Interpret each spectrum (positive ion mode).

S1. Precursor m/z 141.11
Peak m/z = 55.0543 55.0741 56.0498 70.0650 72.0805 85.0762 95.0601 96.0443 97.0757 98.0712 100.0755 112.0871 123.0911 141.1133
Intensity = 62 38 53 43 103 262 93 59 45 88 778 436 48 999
By mass alone: 72.0805 C4H10N+. Retention time: 316 s.

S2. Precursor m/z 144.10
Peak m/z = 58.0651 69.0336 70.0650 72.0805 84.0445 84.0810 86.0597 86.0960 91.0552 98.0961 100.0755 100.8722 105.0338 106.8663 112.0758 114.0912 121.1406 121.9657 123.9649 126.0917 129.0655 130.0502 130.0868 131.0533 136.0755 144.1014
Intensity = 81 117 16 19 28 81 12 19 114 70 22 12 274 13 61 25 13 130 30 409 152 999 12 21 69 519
By mass alone: 98.0961 C6H12N+, 69.0336 C4H5O+, 58.0651 C3H8N+. Retention time: 316 s.

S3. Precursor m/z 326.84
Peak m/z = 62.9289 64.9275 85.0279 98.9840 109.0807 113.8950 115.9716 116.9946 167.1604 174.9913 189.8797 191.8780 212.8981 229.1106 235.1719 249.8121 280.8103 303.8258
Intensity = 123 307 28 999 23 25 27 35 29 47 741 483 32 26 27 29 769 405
Reads as inorganic or metal-containing ion. Estimated probability 0.80. Retention time: 317 s.

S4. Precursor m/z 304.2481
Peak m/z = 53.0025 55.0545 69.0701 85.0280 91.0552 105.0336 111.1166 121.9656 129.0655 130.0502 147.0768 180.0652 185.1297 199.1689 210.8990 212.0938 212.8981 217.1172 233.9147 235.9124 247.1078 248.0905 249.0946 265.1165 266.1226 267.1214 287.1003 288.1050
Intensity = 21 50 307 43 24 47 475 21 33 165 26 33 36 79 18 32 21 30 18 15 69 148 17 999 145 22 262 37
By mass alone: 111.1166 C8H15+, 69.0701 C5H9+. Retention time: 321 s.

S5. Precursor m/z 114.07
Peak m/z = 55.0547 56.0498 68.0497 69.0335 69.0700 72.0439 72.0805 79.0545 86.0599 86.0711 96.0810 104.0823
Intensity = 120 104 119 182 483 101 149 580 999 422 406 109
By mass alone: 55.0547 C4H7+. Retention time: 315 s.

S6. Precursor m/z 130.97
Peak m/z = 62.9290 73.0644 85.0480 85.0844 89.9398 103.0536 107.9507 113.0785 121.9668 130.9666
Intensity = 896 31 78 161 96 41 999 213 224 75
Reads as inorganic or metal-containing ion. Estimated probability 0.80. Retention time: 321 s.

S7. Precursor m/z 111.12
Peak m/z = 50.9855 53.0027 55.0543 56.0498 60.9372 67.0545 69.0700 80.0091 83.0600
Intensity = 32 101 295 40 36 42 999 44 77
No annotation. Retention time: 319 s.

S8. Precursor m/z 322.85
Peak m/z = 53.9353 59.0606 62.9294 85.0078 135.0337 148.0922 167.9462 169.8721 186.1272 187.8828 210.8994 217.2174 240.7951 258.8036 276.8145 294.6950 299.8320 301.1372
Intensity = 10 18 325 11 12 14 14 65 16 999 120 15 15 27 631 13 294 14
Reads as inorganic or metal-containing ion. Estimated probability 0.80. Retention time: 318 s.

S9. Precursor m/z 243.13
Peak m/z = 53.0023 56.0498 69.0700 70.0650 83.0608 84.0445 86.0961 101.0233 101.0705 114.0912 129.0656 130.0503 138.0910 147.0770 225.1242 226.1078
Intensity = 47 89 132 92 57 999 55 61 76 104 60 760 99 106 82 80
By mass alone: 114.0912 C6H12NO+, 101.0705 C4H9N2O+, 86.0961 C5H12N+, 70.0650 C4H8N+, 69.0700 C5H9+, 56.0498 C3H6N+. Retention time: 320 s.

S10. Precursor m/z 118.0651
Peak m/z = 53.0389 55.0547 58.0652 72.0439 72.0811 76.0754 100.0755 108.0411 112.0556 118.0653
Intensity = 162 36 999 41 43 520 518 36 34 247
By mass alone: 53.0389 C4H5+. Retention time: 314 s.

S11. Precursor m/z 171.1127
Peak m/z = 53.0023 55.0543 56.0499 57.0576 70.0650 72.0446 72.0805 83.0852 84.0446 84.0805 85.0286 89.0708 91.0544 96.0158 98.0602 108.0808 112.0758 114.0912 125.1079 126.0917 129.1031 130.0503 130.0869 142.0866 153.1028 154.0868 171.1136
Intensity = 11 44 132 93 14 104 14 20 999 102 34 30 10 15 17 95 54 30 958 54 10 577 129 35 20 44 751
By mass alone: 126.0917 C7H12NO+, 112.0758 C6H10NO+, 108.0808 C7H10N+, 84.0805 C5H10N+, 84.0446 C4H6NO+, 72.0446 C3H6NO+, 56.0499 C3H6N+. Often a marker: 84.0446 (glutamate or glutamine fragment); isomers are possible. Retention time: 315 s.

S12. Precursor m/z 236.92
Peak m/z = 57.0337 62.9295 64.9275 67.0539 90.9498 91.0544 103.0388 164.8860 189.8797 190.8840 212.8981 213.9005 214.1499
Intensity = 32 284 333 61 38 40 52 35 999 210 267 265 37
Reads as inorganic or metal-containing ion. Estimated probability 0.80. Retention time: 322 s.

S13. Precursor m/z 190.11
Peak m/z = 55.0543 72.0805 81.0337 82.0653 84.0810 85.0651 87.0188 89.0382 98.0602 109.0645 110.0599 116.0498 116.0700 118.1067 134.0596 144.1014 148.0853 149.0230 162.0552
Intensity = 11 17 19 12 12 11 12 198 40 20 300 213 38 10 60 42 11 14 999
By mass alone: 134.0596 C8H8NO+, 116.0498 C8H6N+. Retention time: 321 s.

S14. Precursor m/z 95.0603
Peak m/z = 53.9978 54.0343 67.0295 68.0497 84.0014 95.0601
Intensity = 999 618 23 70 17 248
By mass alone: 68.0497 C4H6N+, 54.0343 C3H4N+. Retention time: 317 s.

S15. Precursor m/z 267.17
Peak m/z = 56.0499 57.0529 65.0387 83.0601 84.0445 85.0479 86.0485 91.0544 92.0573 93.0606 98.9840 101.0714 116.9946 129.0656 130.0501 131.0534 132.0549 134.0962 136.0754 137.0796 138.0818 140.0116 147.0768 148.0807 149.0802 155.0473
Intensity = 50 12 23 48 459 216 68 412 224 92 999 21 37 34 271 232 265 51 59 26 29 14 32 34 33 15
By mass alone: 136.0754 C8H10NO+, 134.0962 C9H12N+, 130.0501 C5H8NO3+, 91.0544 C7H7+, 84.0445 C4H6NO+, 56.0499 C3H6N+. Often a marker: 91.0544 (benzyl or tropylium), 84.0445 (glutamate or glutamine fragment); isomers are possible. Retention time: 315 s.

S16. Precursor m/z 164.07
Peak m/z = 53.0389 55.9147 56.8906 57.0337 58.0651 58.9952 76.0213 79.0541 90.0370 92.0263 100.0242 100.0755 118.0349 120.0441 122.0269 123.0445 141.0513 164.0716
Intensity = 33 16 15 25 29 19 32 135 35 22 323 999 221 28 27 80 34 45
By mass alone: 123.0445 C7H7O2+, 100.0755 C5H10NO+, 79.0541 C6H7+. Retention time: 317 s.

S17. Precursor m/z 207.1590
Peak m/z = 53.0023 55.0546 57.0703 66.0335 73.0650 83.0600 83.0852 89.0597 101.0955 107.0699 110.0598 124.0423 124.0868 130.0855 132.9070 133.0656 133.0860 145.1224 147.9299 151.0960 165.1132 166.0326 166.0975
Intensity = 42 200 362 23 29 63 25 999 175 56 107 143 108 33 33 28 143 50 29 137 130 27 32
By mass alone: 165.1132 C8H13N4+, 133.0860 C6H13O3+, 124.0868 C6H10N3+, 107.0699 C4H11O3+, 89.0597 C4H9O2+, 83.0600 C4H7N2+, 57.0703 C4H9+. Often a marker: 89.0597 (polyethylene glycol unit); isomers are possible. Retention time: 320 s.

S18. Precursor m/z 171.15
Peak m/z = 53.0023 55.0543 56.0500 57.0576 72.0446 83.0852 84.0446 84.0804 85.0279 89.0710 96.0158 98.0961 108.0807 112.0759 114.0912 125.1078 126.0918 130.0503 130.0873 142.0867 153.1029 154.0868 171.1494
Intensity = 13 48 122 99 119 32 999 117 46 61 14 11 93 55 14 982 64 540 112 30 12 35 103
By mass alone: 112.0759 C6H10NO+, 89.0710 C3H9N2O+, 84.0804 C5H10N+, 84.0446 C4H6NO+, 72.0446 C3H6NO+. Often a marker: 84.0446 (glutamate or glutamine fragment); isomers are possible. Retention time: 319 s.

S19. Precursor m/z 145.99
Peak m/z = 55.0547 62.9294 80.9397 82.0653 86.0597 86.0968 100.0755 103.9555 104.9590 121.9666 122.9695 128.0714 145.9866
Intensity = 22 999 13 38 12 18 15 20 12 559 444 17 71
Reads as inorganic or metal-containing ion. Estimated probability 0.80. Retention time: 314 s.

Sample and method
Organism or sample type: Homo sapiens
MS platform: Q Exactive
Extract: chloroform/methanol/water (1:3:1)
Method: pHILIC, Q Exactive, positive mode MS/MS
Smoking: NonSmoker
Clinical group: resistant hypertension patients
Material: urine
Title: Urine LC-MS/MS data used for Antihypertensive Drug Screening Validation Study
